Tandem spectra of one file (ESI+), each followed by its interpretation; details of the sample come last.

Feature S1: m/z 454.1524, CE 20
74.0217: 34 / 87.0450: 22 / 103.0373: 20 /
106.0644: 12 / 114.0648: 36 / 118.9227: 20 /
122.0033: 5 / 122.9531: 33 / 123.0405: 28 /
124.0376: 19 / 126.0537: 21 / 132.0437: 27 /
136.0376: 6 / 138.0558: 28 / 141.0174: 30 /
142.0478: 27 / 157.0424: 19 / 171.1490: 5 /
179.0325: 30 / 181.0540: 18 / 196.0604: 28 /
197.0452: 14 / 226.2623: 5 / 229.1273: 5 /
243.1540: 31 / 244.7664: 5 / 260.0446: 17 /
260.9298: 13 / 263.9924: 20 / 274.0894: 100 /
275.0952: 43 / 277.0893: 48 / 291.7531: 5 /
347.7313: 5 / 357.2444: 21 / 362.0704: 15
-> Tentative composition C17H28NO13+. A better scan would help confirm this. Retention 104 s.

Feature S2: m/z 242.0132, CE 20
42.0336: 18 C2H4N+ / 43.0179: 11 C2H3O+ / 43.0421: 11 /
44.0503: 11 / 44.9799: 28 CHS+ / 46.9940: 18 CH3S+ /
49.0281: 15 CH5O2+ / 55.0284: 19 / 56.0487: 20 C3H6N+ /
58.0303: 13 / 58.0643: 33 C3H8N+ / 61.0384: 23 /
66.0326: 13 C4H4N+ / 68.0480: 18 / 69.0321: 25 C4H5O+ /
70.0651: 100 C4H8N+ / 74.0051: 38 C2H4NS+ / 74.0232: 17 C2H4NO2+ /
78.9665: 21 CH3S2+ / 109.0743: 10 / 112.0372: 14 /
116.0719: 15 / 126.0184: 12 C5H4NO3+ / 126.0652: 21 /
127.0486: 11 / 128.0779: 21 / 142.0475: 11 /
170.0920: 10 / 178.0954: 33 / 179.0994: 22 /
180.1149: 19 / 185.0746: 17 / 198.1233: 11 /
208.1063: 11 / 223.1142: 14 / 240.1654: 12
-> C6H12NO5S2+; most likely C6H11NO5S2 as [M+H]+. No structure assigned. Likely class: Carboxylic acids and derivatives. A better scan would help confirm this. (p = 0.92). Retention 104 s.
Structure candidates for C6H11NO5S2 [M+H]+, most likely first: 3-Mercaptolactate-cysteine disulfide, NC(CSSCC(O)C(=O)O)C(=O)O (0.30); other (0.70)

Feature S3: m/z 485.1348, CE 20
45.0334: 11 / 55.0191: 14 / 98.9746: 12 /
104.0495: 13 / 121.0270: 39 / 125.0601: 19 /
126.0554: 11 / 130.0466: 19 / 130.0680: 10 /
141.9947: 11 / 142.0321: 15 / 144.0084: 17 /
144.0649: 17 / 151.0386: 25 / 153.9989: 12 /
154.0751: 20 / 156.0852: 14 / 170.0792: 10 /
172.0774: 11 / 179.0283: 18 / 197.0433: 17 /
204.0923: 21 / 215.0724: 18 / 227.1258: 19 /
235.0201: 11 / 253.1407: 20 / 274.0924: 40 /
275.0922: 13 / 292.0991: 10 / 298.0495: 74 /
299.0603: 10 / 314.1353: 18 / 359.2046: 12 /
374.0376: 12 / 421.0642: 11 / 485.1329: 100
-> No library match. No formula scored well. By mass alone: 144.0649 C6H10NO3+, 121.0270 C7H5O2+, 45.0334 C2H5O+. Retention 104 s.

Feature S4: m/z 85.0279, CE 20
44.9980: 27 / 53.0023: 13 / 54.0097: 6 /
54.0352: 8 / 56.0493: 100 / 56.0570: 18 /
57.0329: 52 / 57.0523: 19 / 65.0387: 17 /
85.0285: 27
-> Ion formula C4H5O2+; adduct and structure open. May be an in-source fragment. Some main peaks are unassigned, so the spectrum may be mixed. Retention 105 s.

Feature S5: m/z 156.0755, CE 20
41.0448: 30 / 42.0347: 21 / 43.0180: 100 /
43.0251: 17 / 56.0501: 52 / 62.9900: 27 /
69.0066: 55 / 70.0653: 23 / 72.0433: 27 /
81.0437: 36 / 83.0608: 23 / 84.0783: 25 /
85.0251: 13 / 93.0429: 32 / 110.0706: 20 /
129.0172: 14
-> Tentative composition C6H10N3O2+. Retention 105 s.

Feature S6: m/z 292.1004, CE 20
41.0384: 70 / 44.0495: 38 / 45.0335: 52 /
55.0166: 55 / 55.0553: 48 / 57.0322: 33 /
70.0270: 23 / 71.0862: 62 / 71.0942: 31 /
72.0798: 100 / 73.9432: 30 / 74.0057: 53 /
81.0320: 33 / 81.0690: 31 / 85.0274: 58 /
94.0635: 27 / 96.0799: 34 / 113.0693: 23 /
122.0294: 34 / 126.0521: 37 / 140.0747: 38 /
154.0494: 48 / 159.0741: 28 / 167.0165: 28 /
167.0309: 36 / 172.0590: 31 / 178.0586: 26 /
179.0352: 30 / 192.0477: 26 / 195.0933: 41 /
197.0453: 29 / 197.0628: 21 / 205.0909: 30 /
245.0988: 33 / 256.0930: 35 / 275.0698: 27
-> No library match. No formula scored well. By mass alone: 172.0590 C7H10NO4+, 96.0799 C6H10N+, 85.0274 C4H5O2+, 81.0690 C6H9+, 72.0798 C4H10N+, 45.0335 C2H5O+, 44.0495 C2H6N+, 41.0384 C3H5+. Retention 105 s.

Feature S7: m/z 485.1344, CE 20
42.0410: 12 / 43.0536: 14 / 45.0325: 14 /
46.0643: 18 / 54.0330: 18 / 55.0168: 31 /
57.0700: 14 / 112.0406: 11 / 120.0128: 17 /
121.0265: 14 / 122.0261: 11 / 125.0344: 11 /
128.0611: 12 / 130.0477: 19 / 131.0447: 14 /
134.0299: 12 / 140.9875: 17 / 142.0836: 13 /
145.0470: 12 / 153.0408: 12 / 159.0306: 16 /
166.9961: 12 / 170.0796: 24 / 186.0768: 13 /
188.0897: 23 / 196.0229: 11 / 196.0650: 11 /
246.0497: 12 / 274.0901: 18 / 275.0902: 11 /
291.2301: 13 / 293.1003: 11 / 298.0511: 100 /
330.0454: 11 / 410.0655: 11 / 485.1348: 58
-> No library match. No formula scored well. By mass alone: 170.0796 C8H12NO3+, 57.0700 C4H9+, 54.0330 C3H4N+, 46.0643 C2H8N+, 43.0536 C3H7+. Retention 105 s.

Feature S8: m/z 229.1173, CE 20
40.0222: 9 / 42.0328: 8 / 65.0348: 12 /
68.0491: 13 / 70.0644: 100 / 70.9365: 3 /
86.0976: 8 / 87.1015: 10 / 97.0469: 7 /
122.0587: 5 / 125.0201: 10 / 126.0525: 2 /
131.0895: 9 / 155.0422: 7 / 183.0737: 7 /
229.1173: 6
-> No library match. No formula scored well. By mass alone: 122.0587 C7H8NO+, 70.0644 C4H8N+, 68.0491 C4H6N+. Commonly read as 70.0644 (proline immonium), though other structures fit. Retention 105 s.

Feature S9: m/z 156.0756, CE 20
41.0381: 63 C3H5+ / 42.0326: 40 C2H4N+ / 43.0185: 66 C2H3O+ /
43.0538: 60 C3H7+ / 44.0138: 58 / 44.0475: 64 /
54.0349: 62 / 56.0481: 100 C3H6N+ / 58.0644: 60 C3H8N+ /
60.0439: 78 C2H6NO+ / 67.0416: 48 / 67.0545: 62 C5H7+ /
71.0490: 91 C4H7O+ / 72.0447: 83 C3H6NO+ / 82.0502: 44 /
101.0573: 10
-> Ion formula C6H10N3O2+; adduct and structure open. A better scan would help confirm this. (p = 0.96). Retention 105 s.
Structure candidates for C6H9N3O2 [M+H]+, most likely first: medazomide, CN1N=C(C(N)=O)CCC1=O (0.35); other (0.65)

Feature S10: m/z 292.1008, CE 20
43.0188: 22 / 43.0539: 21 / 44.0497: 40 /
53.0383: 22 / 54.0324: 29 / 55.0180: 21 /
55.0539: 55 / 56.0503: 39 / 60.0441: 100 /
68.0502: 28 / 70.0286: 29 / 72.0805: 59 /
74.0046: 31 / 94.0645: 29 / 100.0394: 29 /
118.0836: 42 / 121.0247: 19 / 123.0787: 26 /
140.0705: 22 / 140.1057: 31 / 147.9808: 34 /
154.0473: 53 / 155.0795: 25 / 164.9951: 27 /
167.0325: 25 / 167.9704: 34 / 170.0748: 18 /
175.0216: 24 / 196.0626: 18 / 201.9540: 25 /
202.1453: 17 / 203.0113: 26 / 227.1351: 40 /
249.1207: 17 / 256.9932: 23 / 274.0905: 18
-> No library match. Candidate ion formulas, none certain: C11H18NO8+, score 0.52. If C11H18NO8+: assigned ions: 274.0905 C11H16NO7+, 175.0216 C6H7O6+, 167.0325 C8H7O4+, 140.1057 C8H14NO+, 140.0705 C7H10NO2+, 123.0787 C8H11O+, 100.0394 C4H6NO2+, 94.0645 C6H8N+, 72.0805 C4H10N+, 70.0286 C3H4NO+, 60.0441 C2H6NO+, 55.0539 C4H7+, 55.0180 C3H3O+, 54.0324 C3H4N+, 53.0383 C4H5+, 44.0497 C2H6N+, 43.0539 C3H7+. Mass differences fit H2O to 274.0905. Retention 105 s.

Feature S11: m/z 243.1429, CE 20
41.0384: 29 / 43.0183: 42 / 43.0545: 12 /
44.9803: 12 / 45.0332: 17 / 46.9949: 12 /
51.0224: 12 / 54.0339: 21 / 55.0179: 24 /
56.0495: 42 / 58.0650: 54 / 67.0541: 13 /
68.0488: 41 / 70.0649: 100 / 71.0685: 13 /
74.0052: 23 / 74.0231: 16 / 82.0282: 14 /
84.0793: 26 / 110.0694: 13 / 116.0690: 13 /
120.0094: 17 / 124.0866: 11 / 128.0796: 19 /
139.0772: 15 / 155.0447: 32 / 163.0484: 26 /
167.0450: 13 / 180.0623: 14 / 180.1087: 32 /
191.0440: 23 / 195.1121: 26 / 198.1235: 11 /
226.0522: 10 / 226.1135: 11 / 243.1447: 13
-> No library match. Candidate ion formulas, none certain: C10H19N4O3+, score 0.68. Top candidate: [M+H]+ of C10H18N4O3. If C10H19N4O3+: peaks explained: 155.0447 C6H7N2O3+, 124.0866 C6H10N3+, 116.0690 C5H10NO2+, 84.0793 C5H10N+, 82.0282 C4H4NO+, 74.0231 C2H4NO2+, 70.0649 C4H8N+, 68.0488 C4H6N+, 67.0541 C5H7+, 58.0650 C3H8N+, 56.0495 C3H6N+, 55.0179 C3H3O+, 54.0339 C3H4N+, 51.0224 C4H3+, 45.0332 C2H5O+, 43.0545 C3H7+, 43.0183 C2H3O+, 41.0384 C3H5+. Mass differences fit CH3NO to 198.1235. Retention 105 s.

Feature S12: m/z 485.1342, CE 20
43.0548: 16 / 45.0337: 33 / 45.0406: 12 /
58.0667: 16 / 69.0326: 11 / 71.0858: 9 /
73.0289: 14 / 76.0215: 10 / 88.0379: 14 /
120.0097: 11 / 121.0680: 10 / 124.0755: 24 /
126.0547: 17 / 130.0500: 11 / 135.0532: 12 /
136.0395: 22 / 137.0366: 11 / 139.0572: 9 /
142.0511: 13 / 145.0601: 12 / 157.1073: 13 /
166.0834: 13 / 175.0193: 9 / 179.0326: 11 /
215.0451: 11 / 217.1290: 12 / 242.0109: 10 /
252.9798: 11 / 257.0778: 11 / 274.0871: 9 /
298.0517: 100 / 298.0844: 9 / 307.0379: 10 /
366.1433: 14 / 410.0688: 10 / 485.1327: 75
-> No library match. No formula scored well. By mass alone: 157.1073 C6H13N4O+, 145.0601 C5H9N2O3+, 69.0326 C4H5O+, 45.0337 C2H5O+. Retention 105 s.

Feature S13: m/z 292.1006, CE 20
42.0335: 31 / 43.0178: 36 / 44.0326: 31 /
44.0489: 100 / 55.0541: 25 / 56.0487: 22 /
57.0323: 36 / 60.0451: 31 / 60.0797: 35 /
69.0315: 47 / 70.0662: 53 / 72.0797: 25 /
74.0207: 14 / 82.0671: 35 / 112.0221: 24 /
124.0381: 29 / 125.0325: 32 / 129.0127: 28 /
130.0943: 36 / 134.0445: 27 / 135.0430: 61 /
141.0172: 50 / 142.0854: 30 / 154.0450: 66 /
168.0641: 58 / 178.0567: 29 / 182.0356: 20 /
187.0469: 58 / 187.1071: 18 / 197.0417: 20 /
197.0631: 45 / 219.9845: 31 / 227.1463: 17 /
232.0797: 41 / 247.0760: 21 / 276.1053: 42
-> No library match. No formula scored well. Mass differences fit C2H4O2 to 232.0797. By mass alone: 168.0641 C8H10NO3+, 142.0854 C7H12NO2+, 141.0172 C6H5O4+, 124.0381 C6H6NO2+, 56.0487 C3H6N+, 55.0541 C4H7+, 44.0489 C2H6N+, 43.0178 C2H3O+, 42.0335 C2H4N+. Retention 106 s.

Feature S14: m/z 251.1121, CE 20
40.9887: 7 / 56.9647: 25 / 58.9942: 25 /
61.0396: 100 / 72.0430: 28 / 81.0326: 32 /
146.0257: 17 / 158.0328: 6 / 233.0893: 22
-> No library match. Candidate ion formulas, none certain: C11H15N4O3+, score 0.26. Retention 106 s.

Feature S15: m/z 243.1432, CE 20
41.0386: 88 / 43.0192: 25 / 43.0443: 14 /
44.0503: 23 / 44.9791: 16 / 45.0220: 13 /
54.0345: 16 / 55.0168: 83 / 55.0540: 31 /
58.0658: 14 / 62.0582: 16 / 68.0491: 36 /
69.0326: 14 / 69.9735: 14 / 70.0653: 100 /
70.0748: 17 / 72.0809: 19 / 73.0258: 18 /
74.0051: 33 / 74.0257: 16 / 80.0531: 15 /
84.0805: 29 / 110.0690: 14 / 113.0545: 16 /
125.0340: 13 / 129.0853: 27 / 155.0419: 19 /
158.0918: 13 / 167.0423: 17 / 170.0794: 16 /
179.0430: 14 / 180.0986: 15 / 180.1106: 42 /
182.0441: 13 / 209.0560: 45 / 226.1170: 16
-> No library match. No formula scored well. Mass differences fit NH3 to 226.1170. By mass alone: 125.0340 C5H5N2O2+, 84.0805 C5H10N+, 68.0491 C4H6N+, 41.0386 C3H5+. Commonly read as 84.0805 (lysine or pipecolate immonium), though other structures fit. Retention 106 s.

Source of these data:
Source: Homo sapiens
Instrument: Bruker TIMS tof MS
Preparation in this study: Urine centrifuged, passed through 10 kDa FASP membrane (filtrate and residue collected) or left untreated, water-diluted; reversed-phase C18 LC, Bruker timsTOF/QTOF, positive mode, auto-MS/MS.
Study design: Evaluates filter aided sample preparation (FASP) as a way to isolate both protein and metabolite fractions from one urine sample. Metabolite profiles of FASP filtrate and FASP residue (concentrate) are compared with untreated raw urine by LC-MS.
Material: urine
Extract: FASP residue (concentrate)
Sample: chromatography: Reversed phase; Bruker Intensity Solo 1.8 C18-2 (2.1 × 100 mm 1.8 μm 90 Å)
Dataset: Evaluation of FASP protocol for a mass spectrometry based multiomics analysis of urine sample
